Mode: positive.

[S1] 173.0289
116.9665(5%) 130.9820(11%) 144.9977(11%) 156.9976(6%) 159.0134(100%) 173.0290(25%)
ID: Precursor loses C2H4 to 144.9977, C3H6 to 130.9820. Elutes at 1442 s.

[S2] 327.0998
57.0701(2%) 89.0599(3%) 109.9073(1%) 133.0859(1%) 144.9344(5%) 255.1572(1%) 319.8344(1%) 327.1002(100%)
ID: By mass alone: 89.0599 C4H9O2+, 57.0701 C4H9+. Often a marker: 89.0599 (polyethylene glycol unit); isomers are possible. Elutes at 1442 s.

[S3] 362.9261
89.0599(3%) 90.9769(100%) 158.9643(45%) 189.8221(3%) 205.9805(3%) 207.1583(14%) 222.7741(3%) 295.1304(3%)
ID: Probably not a sample metabolite as such: salt cluster ion, C5H5O10Na6+. Confidence 0.94. Elutes at 1439 s.

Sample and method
Instrument: Q Exactive HF
Extract: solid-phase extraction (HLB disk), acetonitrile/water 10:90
Method: LC-HRMS Q Exactive HF, positive mode
Setting: river, Luxembourg monitoring
Material: river surface water
Study: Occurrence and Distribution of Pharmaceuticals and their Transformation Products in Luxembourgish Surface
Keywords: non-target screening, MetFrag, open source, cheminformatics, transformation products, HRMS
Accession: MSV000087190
